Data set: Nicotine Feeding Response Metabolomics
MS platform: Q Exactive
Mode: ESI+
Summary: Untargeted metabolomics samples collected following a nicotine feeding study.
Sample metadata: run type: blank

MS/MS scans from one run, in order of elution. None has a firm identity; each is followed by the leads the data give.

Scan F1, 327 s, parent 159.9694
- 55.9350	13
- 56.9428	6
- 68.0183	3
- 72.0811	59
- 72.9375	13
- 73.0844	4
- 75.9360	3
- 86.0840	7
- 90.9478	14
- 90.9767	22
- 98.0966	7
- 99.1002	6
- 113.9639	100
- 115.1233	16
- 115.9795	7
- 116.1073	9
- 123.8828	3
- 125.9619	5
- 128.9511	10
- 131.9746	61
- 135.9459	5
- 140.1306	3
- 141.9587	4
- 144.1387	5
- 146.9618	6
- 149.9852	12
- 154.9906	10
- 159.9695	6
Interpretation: Reads as inorganic or metal-containing ion. Estimated probability 0.80.

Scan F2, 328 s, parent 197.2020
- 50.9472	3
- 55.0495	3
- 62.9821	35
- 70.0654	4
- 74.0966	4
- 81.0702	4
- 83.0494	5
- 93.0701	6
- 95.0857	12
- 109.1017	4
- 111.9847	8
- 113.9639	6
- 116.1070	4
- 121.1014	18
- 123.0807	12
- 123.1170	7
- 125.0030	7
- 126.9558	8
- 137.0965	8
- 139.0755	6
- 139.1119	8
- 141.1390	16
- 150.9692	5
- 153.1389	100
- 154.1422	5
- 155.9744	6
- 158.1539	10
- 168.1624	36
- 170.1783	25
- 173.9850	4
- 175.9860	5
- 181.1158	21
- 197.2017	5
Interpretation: Precursor loses C4H8 to 141.1390. Small ions: 153.1389 C9H17N2+, 141.1390 C8H17N2+, 123.1170 C9H15+, 95.0857 C7H11+.

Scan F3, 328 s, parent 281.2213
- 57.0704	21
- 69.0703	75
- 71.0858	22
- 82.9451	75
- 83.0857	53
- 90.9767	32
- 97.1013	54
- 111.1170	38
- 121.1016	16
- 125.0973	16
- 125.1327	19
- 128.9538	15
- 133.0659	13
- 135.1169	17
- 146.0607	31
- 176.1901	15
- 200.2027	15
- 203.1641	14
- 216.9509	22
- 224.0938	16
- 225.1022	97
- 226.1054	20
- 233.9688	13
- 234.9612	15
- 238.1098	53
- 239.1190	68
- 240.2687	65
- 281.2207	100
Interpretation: Small ions: 135.1169 C10H15+, 125.1327 C9H17+, 121.1016 C9H13+, 111.1170 C8H15+, 97.1013 C7H13+, 83.0857 C6H11+, 71.0858 C5H11+, 69.0703 C5H9+, 57.0704 C4H9+.

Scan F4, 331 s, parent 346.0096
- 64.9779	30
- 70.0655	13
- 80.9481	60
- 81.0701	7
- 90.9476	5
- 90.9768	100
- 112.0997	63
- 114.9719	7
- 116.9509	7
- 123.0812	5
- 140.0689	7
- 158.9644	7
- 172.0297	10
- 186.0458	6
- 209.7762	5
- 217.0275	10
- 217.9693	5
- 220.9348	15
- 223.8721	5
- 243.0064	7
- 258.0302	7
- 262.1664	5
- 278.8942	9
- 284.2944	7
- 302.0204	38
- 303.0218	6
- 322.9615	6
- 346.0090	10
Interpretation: Precursor loses CO2 to 302.0204. Small ions: 81.0701 C6H9+, 70.0655 C4H8N+.

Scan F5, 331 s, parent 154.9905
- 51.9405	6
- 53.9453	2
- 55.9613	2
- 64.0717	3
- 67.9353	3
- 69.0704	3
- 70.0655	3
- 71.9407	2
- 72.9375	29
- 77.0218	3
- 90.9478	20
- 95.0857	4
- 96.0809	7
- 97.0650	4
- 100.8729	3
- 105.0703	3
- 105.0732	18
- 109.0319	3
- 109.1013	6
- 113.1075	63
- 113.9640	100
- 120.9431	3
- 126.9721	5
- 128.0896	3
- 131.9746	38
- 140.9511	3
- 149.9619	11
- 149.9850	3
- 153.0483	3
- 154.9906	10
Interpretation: Reads as inorganic or metal-containing ion. Estimated probability 0.80.

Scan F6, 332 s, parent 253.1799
- 55.0548	22 <C4H7+>
- 57.0704	26 <C4H9+>
- 60.0449	50
- 69.0702	82 <C5H9+>
- 81.0700	25 <C6H9+>
- 83.0858	76 <C6H11+>
- 90.9768	43
- 95.0855	21 <C7H11+>
- 97.1015	29 <C7H13+>
- 107.0857	39 <C8H11+>
- 109.1015	23 <C8H13+>
- 111.0806	26 <C7H11O+>
- 111.1171	29 <C8H15+>
- 119.0859	37 <C9H11+>
- 121.1015	76 <C9H13+>
- 123.0421	39
- 123.0808	64 <C8H11O+>
- 125.0965	47 <C8H13O+>
- 130.8316	18
- 135.0806	28 <C9H11O+>
- 135.1173	38 <C10H15+>
- 137.0966	100 <C9H13O+>
- 139.1120	30 <C9H15O+>
- 159.1171	72 <C12H15+ loss of C3H10O3>
- 175.1488	19 <C13H19+ loss of C2H6O3>
- 177.1278	49 <C12H17O+ loss of C3H8O2>
- 184.8893	34
- 193.1592	27 <C13H21O+ loss of C2H4O2>
- 197.1180	20 <C11H17O3+ loss of C4H8>
- 208.8636	18
- 212.2379	85
- 217.1589	43 <C15H21O+ loss of 2 H2O>
- 235.1693	47 <C15H23O2+ loss of H2O>
- 236.1725	23
- 248.1681	19
- 253.1790	34 <C15H25O3+ (precursor)>
Interpretation: C15H25O3+; most likely C15H24O3 as [M+H]+. No structure assigned. Estimated probability 0.80.

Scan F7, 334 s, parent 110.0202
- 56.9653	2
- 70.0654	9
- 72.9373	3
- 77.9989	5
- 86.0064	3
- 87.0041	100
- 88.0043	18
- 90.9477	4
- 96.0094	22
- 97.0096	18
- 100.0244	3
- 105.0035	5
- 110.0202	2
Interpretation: Likely magnesium adduct ion: MgC2H4N3O+. This scan alone may not settle the call. Estimated probability 0.89.

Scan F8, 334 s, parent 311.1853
- 57.0704	14 <C4H9+>
- 84.9599	7
- 90.9766	5
- 95.0855	5 <C7H11+>
- 96.9220	4
- 106.1320	3
- 106.9507	5
- 107.9672	6
- 120.0420	3
- 123.0419	5
- 127.1117	4
- 153.0548	11 <C8H9O3+>
- 174.9384	4
- 192.9113	7
- 198.0897	3
- 209.1175	100 <C12H17O3+>
- 210.1211	13
- 237.1121	94 <C13H17O4+ loss of C4H10O>
- 238.1156	11
- 248.9007	12
- 255.1229	19 <C13H19O5+ loss of C4H8>
- 266.9122	5
- 271.9775	4
- 293.1752	6 <C17H25O4+ loss of H2O>
- 311.1849	9 <C17H27O5+ (precursor)>
Interpretation: C17H27O5+; most likely C17H26O5 as [M+H]+. No structure assigned. Estimated probability 0.79.

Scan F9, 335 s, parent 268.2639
- 55.0548	20 <C4H7+>
- 57.0705	15 <C4H9+>
- 58.8896	4
- 60.0170	4
- 60.0450	23 <C2H6NO+>
- 61.0402	12
- 69.0703	42 <C5H9+>
- 71.0859	7 <C5H11+>
- 73.0400	50
- 80.9481	12
- 81.0704	5 <C6H9+>
- 83.0858	34 <C6H11+>
- 87.0449	5
- 90.9769	20
- 97.1013	25 <C7H13+>
- 100.1124	5 <C6H14N+>
- 111.1171	14 <C8H15+>
- 117.0833	4
- 117.9946	5
- 122.0931	6
- 123.0810	7 <C8H11O+>
- 125.1330	8 <C9H17+>
- 139.1485	8 <C10H19+>
- 142.8757	5
- 150.9327	5
- 163.0203	5
- 226.2529	36 <C15H32N+ loss of C2H2O>
- 227.2567	6
- 268.2637	100 <C17H34NO+ (precursor)>
Interpretation: Ion formula probably C17H34NO+. This spectrum alone may not be enough to confirm it. Estimated probability 0.84.

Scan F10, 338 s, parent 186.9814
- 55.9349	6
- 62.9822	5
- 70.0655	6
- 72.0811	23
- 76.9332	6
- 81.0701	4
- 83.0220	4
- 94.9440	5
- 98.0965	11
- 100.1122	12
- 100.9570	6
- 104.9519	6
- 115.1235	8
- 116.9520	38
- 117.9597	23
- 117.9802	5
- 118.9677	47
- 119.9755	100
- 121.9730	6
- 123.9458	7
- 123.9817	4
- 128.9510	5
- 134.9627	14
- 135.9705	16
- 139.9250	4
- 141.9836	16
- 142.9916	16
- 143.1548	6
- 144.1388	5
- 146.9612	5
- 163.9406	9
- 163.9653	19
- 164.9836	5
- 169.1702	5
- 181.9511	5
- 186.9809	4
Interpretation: Precursor loses CO2 to 142.9916.

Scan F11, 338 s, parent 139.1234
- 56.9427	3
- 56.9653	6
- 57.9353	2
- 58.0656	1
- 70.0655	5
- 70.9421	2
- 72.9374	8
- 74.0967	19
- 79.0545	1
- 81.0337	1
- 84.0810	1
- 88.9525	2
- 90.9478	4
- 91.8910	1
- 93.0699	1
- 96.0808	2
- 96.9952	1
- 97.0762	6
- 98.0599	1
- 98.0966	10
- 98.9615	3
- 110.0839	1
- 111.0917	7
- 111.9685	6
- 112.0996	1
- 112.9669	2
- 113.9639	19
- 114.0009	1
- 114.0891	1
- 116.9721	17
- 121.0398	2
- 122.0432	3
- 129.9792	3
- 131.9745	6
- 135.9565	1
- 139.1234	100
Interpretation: Ion formula probably C8H15N2+. This spectrum alone may not be enough to confirm it.

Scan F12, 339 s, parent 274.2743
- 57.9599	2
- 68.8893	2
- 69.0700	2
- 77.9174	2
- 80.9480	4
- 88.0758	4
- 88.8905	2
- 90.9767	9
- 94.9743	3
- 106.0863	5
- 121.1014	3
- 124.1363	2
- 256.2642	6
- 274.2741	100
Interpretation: Composition C16H36NO2+; not identified further.

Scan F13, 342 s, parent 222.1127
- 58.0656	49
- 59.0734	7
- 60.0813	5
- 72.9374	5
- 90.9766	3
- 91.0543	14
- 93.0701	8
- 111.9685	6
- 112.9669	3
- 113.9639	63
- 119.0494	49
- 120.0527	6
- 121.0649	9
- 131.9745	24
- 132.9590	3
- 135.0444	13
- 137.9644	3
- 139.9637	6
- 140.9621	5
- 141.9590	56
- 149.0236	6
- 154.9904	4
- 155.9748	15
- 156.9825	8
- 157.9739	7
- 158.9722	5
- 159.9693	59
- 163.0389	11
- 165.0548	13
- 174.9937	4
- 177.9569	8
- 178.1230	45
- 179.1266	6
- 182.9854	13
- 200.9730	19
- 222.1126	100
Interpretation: Ion formula probably C12H16NO3+.

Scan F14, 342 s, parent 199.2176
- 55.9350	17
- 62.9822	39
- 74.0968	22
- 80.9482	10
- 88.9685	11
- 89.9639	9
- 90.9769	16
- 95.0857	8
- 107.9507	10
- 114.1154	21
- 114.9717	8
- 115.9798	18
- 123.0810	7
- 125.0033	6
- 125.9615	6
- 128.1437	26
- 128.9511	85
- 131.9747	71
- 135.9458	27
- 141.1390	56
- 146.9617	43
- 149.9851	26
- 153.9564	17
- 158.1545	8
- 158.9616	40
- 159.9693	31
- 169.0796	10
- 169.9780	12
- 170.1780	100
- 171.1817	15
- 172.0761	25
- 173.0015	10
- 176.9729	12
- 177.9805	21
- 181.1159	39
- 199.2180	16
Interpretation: Small ions: 141.1390 C8H17N2+, 128.1437 C8H18N+, 74.0968 C4H12N+.

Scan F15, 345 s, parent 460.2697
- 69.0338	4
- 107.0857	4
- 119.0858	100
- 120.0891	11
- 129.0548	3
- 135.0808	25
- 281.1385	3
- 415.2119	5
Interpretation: Ranked ion formulas (unconfirmed): C26H38NO6+, score 0.85. Assuming C26H38NO6+: main product ions: 415.2119 C24H31O6+, 135.0808 C9H11O+, 119.0858 C9H11+, 69.0338 C4H5O+.
